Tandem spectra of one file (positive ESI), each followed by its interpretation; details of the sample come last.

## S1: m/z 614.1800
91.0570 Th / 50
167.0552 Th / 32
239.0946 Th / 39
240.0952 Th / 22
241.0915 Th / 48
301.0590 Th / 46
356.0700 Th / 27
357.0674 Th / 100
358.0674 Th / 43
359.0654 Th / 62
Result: Formula: undetermined. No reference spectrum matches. RT 1298 s.

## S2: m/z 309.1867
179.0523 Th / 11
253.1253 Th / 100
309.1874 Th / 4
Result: Tentative composition C18H29O2S+. RT 1131 s.
Peak formulas, by exact mass: 309.1874 = C18H29O2S+ (precursor); 253.1253 = C14H21O2S+ (loss of C4H8); 179.0523 = C10H11OS+

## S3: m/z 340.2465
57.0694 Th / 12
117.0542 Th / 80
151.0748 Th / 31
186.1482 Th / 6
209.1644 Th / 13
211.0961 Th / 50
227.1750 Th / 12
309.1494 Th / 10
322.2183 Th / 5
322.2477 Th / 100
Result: Likely formula C19H30O4 ([M+NH4]+, ion C19H34NO4+). Likely class: Benzene and substituted derivatives. RT 1184 s.
Peak formulas, by exact mass: 211.0961 = C11H15O4+; 186.1482 = C10H20NO2+; 151.0748 = C9H11O2+; 117.0542 = C5H9O3+; 57.0694 = C4H9+
Ranked candidates for C19H30O4 [M+NH4]+: COC(=O)COCCOc1ccc(C(C)(C)CC(C)(C)C)cc1 (in silico) (0.07); methyl 2-[2-[4-(2-methylheptan-2-yl)phenoxy]ethoxy]acetate, CCCCCC(C)(C)c1ccc(OCCOCC(=O)OC)cc1 (0.03); other (0.90)

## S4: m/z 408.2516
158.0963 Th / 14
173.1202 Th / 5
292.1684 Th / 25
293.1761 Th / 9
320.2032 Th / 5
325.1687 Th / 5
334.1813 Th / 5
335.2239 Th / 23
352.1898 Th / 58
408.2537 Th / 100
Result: Likely formula C26H33NO3 ([M+H]+, ion C26H34NO3+). RT 1105 s.
Peak formulas, by exact mass: 408.2537 = C26H34NO3+ (precursor); 352.1898 = C22H26NO3+ (loss of C4H8); 335.2239 = C23H29NO+•; 293.1761 = C20H23NO+•; 292.1684 = C20H22NO+; 158.0963 = C11H12N+

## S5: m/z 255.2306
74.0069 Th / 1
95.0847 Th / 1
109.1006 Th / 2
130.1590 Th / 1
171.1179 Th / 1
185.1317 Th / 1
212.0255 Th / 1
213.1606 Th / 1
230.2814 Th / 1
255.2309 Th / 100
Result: Tentative composition C16H31O2+. RT 1312 s.

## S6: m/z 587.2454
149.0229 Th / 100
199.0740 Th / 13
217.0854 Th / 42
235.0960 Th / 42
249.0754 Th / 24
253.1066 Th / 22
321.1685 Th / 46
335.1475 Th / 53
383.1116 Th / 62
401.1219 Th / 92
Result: Tentative composition C31H39O11+. RT 1099 s.
Peak formulas, by exact mass: 401.1219 = C21H21O8+; 383.1116 = C21H19O7+; 335.1475 = C18H23O6+; 321.1685 = C18H25O5+; 253.1066 = C13H17O5+; 249.0754 = C13H13O5+; 235.0960 = C13H15O4+; 217.0854 = C13H13O3+; 199.0740 = C13H11O2+; 149.0229 = C8H5O3+

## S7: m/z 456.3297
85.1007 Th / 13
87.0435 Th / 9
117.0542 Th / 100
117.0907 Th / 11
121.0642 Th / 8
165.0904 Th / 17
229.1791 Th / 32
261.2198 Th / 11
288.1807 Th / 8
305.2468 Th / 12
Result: Likely formula C25H42O6 ([M+NH4]+, ion C25H46NO6+). RT 1226 s.
Peak formulas, by exact mass: 305.2468 = C20H33O2+; 288.1807 = C14H26NO5+; 261.2198 = C18H29O+; 229.1791 = C13H25O3+; 165.0904 = C10H13O2+; 121.0642 = C8H9O+; 117.0907 = C6H13O2+; 117.0542 = C5H9O3+; 87.0435 = C4H7O2+; 85.1007 = C6H13+

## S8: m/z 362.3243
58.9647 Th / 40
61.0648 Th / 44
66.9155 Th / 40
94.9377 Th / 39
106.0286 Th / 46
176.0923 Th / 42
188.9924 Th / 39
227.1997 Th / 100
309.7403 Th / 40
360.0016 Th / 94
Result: Tentative composition C20H44NO4+. This ion alone may not settle the call. RT 1282 s.

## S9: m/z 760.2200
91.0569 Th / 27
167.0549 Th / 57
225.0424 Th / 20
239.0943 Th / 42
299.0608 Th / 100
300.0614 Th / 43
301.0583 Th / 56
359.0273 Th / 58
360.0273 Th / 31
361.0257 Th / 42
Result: Reads as siloxane background ion. RT 1315 s.

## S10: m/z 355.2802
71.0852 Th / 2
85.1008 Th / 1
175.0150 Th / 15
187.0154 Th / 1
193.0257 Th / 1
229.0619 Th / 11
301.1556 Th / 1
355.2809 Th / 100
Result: The ion is C19H40NaO4+. This ion alone may not settle the call. RT 1167 s.

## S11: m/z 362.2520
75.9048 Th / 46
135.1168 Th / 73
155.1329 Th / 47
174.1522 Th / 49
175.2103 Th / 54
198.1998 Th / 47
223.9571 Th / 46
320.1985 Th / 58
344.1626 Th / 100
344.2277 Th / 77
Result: Tentative composition C18H36NO6+. This ion alone may not settle the call. RT 1077 s.

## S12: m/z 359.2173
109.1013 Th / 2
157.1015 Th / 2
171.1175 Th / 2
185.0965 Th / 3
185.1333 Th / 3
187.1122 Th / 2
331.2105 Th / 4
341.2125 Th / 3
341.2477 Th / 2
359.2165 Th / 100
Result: Tentative composition C20H32NaO4+. RT 1174 s.

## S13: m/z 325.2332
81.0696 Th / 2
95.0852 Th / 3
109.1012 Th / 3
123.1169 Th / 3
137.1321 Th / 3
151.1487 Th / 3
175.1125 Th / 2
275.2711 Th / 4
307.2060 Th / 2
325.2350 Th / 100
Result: Fragments with one fitting formula: 123.1169 C9H15+, 109.1012 C8H13+, 95.0852 C7H11+, 81.0696 C6H9+. Formula: undetermined. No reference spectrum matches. RT 1212 s.

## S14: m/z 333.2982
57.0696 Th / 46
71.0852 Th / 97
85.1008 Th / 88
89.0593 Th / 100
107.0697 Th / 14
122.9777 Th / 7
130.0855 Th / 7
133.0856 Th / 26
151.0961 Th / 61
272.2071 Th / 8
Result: Tentatively 2-[2-(2-tridecoxyethoxy)ethoxy]ethanol, CCCCCCCCCCCCCOCCOCCOCCO or a related isomer (C19H40O4, [M+H]+). Likely class: Organooxygen compounds. RT 1170 s.
Peak formulas, by exact mass: 151.0961 = C6H15O4+; 107.0697 = C4H11O3+; 85.1008 = C6H13+; 71.0852 = C5H11+; 57.0696 = C4H9+
Ranked candidates for C19H40O4 [M+H]+: 2-[2-(2-tridecoxyethoxy)ethoxy]ethanol, CCCCCCCCCCCCCOCCOCCOCCO (0.62); 2-[2-[2-(11-methyldodecoxy)ethoxy]ethoxy]ethanol, CC(C)CCCCCCCCCCOCCOCCOCCO (0.04); other (0.34)

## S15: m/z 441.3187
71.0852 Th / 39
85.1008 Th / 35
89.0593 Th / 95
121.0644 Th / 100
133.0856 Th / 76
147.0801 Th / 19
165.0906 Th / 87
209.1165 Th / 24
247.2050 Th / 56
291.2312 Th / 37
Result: Tentatively CCCCCCCCCc1ccc(OCCOCCOCCOCCOCCO)cc1 or a related isomer (C25H44O6, [M+H]+). RT 1156 s.
Peak formulas, by exact mass: 291.2312 = C19H31O2+; 247.2050 = C17H27O+; 209.1165 = C12H17O3+; 165.0906 = C10H13O2+; 147.0801 = C10H11O+; 121.0644 = C8H9O+; 85.1008 = C6H13+; 71.0852 = C5H11+
Ranked candidates for C25H44O6 [M+H]+: CCCCCCCCCc1ccc(OCCOCCOCCOCCOCCO)cc1 (0.28); CCCCCCC(C)(C)c1ccc(OCCOCCOCCOCCOCCO)cc1 (0.14); other (0.58)

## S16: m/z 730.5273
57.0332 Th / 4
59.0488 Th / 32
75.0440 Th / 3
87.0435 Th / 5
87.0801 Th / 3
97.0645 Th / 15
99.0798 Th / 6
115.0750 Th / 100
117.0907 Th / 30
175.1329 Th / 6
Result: Likely formula C36H72O13 ([M+NH4]+, ion C36H76NO13+). Likely class: Organooxygen compounds. RT 1074 s.
Peak formulas, by exact mass: 175.1329 = C9H19O3+; 117.0907 = C6H13O2+; 115.0750 = C6H11O2+; 99.0798 = C6H11O+; 97.0645 = C6H9O+; 87.0435 = C4H7O2+; 59.0488 = C3H7O+; 57.0332 = C3H5O+
Ranked candidates for C36H72O13 [M+NH4]+: CC(O)COC(C)COC(C)COC(C)COC(C)COC(C)COC(C)COC(C)COC(C)COC(C)COC(C)COCC1CO1 (in silico) (0.14); other (0.86)

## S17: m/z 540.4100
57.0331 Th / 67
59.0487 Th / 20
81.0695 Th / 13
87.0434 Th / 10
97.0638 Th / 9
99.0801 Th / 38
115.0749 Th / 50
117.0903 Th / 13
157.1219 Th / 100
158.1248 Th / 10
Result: Likely formula C27H54O9 ([M+NH4]+, ion C27H58NO9+). Likely class: Organooxygen compounds. RT 1081 s.
Peak formulas, by exact mass: 157.1219 = C9H17O2+; 117.0903 = C6H13O2+; 115.0749 = C6H11O2+; 99.0801 = C6H11O+; 97.0638 = C6H9O+; 87.0434 = C4H7O2+; 81.0695 = C6H9+; 59.0487 = C3H7O+; 57.0331 = C3H5O+
Ranked candidates for C27H54O9 [M+NH4]+: C=CCOCC(C)OCC(C)OCC(C)OCC(C)OCC(C)OCC(C)OCC(C)OCC(C)O (in silico) (0.19); C=CCOC(C)COC(C)COC(C)COC(C)COC(C)COC(C)COC(C)COC(C)CO (in silico) (0.03); other (0.78)

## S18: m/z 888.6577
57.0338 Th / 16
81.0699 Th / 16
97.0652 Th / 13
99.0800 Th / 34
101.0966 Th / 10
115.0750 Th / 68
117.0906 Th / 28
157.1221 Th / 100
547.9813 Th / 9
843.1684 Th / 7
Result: Fragments with one fitting formula: 157.1221 C9H17O2+, 117.0906 C6H13O2+, 115.0750 C6H11O2+, 99.0800 C6H11O+, 81.0699 C6H9+, 57.0338 C3H5O+. Formula: undetermined. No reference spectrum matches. RT 1233 s.

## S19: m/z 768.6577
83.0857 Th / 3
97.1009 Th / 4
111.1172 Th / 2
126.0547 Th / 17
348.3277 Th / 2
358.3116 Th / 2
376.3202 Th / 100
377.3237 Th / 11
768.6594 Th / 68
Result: Tentative composition C48H86N3O4+. RT 1244 s.
Peak formulas, by exact mass: 768.6594 = C48H86N3O4+ (precursor); 376.3202 = C24H42NO2+; 126.0547 = C6H8NO2+

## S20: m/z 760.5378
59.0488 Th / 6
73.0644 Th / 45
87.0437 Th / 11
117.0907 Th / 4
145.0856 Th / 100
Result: Fragments with one fitting formula: 145.0856 C7H13O3+, 87.0437 C4H7O2+, 73.0644 C4H9O+, 59.0488 C3H7O+. Formula: undetermined. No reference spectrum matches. RT 1130 s.

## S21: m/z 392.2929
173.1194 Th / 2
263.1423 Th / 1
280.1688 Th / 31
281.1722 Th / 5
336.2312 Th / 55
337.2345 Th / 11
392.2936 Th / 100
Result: Likely formula C27H37NO ([M+H]+, ion C27H38NO+). RT 1286 s.
Peak formulas, by exact mass: 392.2936 = C27H38NO+ (precursor); 336.2312 = C23H30NO+ (loss of C4H8); 280.1688 = C19H22NO+

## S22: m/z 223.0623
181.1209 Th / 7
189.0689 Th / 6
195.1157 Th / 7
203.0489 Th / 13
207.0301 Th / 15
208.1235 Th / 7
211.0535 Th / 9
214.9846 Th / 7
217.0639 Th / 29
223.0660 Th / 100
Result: Formula: undetermined. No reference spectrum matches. RT 1295 s.

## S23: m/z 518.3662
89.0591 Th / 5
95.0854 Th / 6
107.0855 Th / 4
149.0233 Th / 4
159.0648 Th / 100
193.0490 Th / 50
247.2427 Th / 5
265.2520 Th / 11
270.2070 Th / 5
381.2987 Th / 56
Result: Likely formula C27H48O8 ([M+NH4]+, ion C27H52NO8+). RT 1271 s.
Peak formulas, by exact mass: 381.2987 = C23H41O4+; 265.2520 = C18H33O+; 193.0490 = C10H9O4+; 159.0648 = C7H11O4+; 149.0233 = C8H5O3+; 107.0855 = C8H11+; 95.0854 = C7H11+
Ranked candidates for C27H48O8 [M+NH4]+: 2,3-diacetyloxypropyl 12-acetyloxyoctadecanoate, CCCCCCC(CCCCCCCCCCC(=O)OCC(COC(C)=O)OC(C)=O)OC(C)=O (0.30); 1,3-diacetyloxypropan-2-yl 10-acetyloxyoctadecanoate, CCCCCCCCC(CCCCCCCCC(=O)OC(COC(C)=O)COC(C)=O)OC(C)=O (0.08); 2,3-diacetyloxypropyl 9-acetyloxyoctadecanoate, CCCCCCCCCC(CCCCCCCC(=O)OCC(COC(C)=O)OC(C)=O)OC(C)=O (0.07); 2,3-diacetyloxypropyl 10-acetyloxyoctadecanoate, CCCCCCCCC(CCCCCCCCC(=O)OCC(COC(C)=O)OC(C)=O)OC(C)=O (0.05); 1,3-diacetyloxypropan-2-yl 12-acetyloxyoctadecanoate, CCCCCCC(CCCCCCCCCCC(=O)OC(COC(C)=O)COC(C)=O)OC(C)=O (0.05); other (0.45)

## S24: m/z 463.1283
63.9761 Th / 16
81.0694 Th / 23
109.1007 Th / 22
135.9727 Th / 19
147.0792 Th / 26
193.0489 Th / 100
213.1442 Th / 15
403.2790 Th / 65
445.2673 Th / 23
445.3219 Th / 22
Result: Fragments with one fitting formula: 109.1007 C8H13+, 81.0694 C6H9+. Formula: undetermined. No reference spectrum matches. RT 1203 s.

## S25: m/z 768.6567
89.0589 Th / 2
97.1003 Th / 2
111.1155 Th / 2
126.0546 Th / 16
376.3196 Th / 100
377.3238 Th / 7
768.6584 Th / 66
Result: Tentative composition C48H86N3O4+. RT 1267 s.
Peak formulas, by exact mass: 768.6584 = C48H86N3O4+ (precursor); 376.3196 = C24H42NO2+; 126.0546 = C6H8NO2+

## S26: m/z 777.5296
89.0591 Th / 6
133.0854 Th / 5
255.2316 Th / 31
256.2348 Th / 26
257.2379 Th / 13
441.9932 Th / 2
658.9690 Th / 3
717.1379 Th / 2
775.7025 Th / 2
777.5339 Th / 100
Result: Tentative composition C39H78NaO13+. This ion alone may not settle the call. RT 1192 s.
Peak formulas, by exact mass: 777.5339 = C39H78NaO13+ (precursor); 255.2316 = C16H31O2+; 133.0854 = C6H13O3+; 89.0591 = C4H9O2+

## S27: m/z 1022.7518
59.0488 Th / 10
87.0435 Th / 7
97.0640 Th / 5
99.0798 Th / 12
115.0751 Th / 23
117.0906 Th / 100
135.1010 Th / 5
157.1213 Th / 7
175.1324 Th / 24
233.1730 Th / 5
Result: Tentatively CC(O)COC(C)COC(C)COC(C)COC(C)COC(C)COC(C)COC(C)COC(C)COC(C)COC(C)COC(C)COC(C)COC(C)COC(C)COC(C)COC(C)CO (C51H104O18, [M+NH4]+). RT 1196 s.
Peak formulas, by exact mass: 233.1730 = C12H25O4+; 175.1324 = C9H19O3+; 157.1213 = C9H17O2+; 135.1010 = C6H15O3+; 117.0906 = C6H13O2+; 115.0751 = C6H11O2+; 99.0798 = C6H11O+; 97.0640 = C6H9O+; 87.0435 = C4H7O2+; 59.0488 = C3H7O+
Ranked candidates for C51H104O18 [M+NH4]+: CC(O)COC(C)COC(C)COC(C)COC(C)COC(C)COC(C)COC(C)COC(C)COC(C)COC(C)COC(C)COC(C)COC(C)COC(C)COC(C)COC(C)CO (0.57); other (0.43)

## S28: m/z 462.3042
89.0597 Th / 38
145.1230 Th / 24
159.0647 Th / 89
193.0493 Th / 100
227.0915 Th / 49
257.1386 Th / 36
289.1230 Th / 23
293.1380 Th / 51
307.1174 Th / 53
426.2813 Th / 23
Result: Fragments with one fitting formula: 159.0647 C7H11O4+, 89.0597 C4H9O2+. Commonly read as 89.0597 (polyethylene glycol unit), though other structures fit. Formula: undetermined. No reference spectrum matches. RT 1190 s.

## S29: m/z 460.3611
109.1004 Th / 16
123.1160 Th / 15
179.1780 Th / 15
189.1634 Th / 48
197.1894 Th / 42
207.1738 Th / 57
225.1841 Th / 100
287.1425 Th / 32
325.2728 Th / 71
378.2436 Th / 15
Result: Tentative composition C25H50NO6+. The call may need more than this one scan. RT 1284 s.
Peak formulas, by exact mass: 325.2728 = C20H37O3+; 225.1841 = C14H25O2+; 207.1738 = C14H23O+; 197.1894 = C13H25O+; 189.1634 = C14H21+; 179.1780 = C13H23+; 123.1160 = C9H15+; 109.1004 = C8H13+

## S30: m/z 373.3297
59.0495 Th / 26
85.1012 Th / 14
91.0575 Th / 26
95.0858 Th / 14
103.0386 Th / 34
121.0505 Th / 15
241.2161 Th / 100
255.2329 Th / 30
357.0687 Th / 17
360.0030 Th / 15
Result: Likely formula C22H44O4 ([M+H]+, ion C22H45O4+). RT 1325 s.
Peak formulas, by exact mass: 241.2161 = C15H29O2+; 103.0386 = C4H7O3+; 95.0858 = C7H11+; 85.1012 = C6H13+; 59.0495 = C3H7O+

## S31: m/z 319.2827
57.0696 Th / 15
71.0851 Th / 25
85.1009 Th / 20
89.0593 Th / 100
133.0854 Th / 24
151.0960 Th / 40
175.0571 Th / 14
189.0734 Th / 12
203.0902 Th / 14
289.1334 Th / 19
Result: Tentatively Triethylene Glycol Monododecyl Ether, CCCCCCCCCCCCOCCOCCOCCO or a related isomer (C18H38O4, [M+H]+). Likely class: Organooxygen compounds. RT 1176 s.
Peak formulas, by exact mass: 151.0960 = C6H15O4+; 85.1009 = C6H13+; 71.0851 = C5H11+; 57.0696 = C4H9+
Ranked candidates for C18H38O4 [M+H]+: Triethylene Glycol Monododecyl Ether, CCCCCCCCCCCCOCCOCCOCCO (0.56); other (0.44)

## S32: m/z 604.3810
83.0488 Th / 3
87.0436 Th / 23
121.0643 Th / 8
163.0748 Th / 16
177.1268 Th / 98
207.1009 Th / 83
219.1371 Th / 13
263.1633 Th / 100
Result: [M+NH4]+ of C34H50O8, probably Cc1cc(CCC(=O)OCCOCCOCCOC(=O)CCc2cc(C)c(O)c(C(C)(C)C)c2)cc(C(C)(C)C)c1O. Likely class: Benzene and substituted derivatives. RT 1180 s.
Peak formulas, by exact mass: 263.1633 = C16H23O3+ (piece *CCOC(=O)CCc1cc(C)c(O)c(C(C)(C)C)c1); 219.1371 = C14H19O2+ (piece *C(=O)CCc1cc(C)c(O)c(C(C)(C)C)c1); 207.1009 = C12H15O3+; 177.1268 = C12H17O+ (piece *Cc1cc(C)c(O)c(C(C)(C)C)c1); 163.0748 = C10H11O2+; 121.0643 = C8H9O+; 87.0436 = C4H7O2+
Ranked candidates for C34H50O8 [M+NH4]+: Cc1cc(CCC(=O)OCCOCCOCCOC(=O)CCc2cc(C)c(O)c(C(C)(C)C)c2)cc(C(C)(C)C)c1O (0.84); other (0.16)

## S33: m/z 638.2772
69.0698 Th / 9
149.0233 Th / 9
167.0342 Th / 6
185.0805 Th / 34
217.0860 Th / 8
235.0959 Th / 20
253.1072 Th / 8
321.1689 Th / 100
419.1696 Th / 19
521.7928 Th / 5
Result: Likely formula C31H40O13 ([M+NH4]+, ion C31H44NO13+). Likely class: Carboxylic acids and derivatives. RT 1066 s.
Peak formulas, by exact mass: 419.1696 = C22H27O8+; 321.1689 = C18H25O5+; 253.1072 = C13H17O5+; 235.0959 = C13H15O4+; 217.0860 = C13H13O3+; 185.0805 = C9H13O4+; 167.0342 = C8H7O4+; 149.0233 = C8H5O3+; 69.0698 = C5H9+

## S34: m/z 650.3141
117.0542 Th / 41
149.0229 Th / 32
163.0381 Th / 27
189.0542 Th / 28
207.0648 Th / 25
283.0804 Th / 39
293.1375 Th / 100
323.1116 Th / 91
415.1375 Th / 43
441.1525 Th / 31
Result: Tentative composition C33H48NO12+. This ion alone may not settle the call. RT 1078 s.
Peak formulas, by exact mass: 415.1375 = C22H23O8+; 323.1116 = C16H19O7+; 293.1375 = C16H21O5+; 283.0804 = C13H15O7+; 207.0648 = C11H11O4+; 189.0542 = C11H9O3+; 163.0381 = C9H7O3+; 149.0229 = C8H5O3+; 117.0542 = C5H9O3+

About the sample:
Source given for the study: environmental samples
MS platform: LTQ Orbitrap Elite
Extract: solid phase extraction, PPL 200 mg
Material: bulk seawater dissolved organic matter
Data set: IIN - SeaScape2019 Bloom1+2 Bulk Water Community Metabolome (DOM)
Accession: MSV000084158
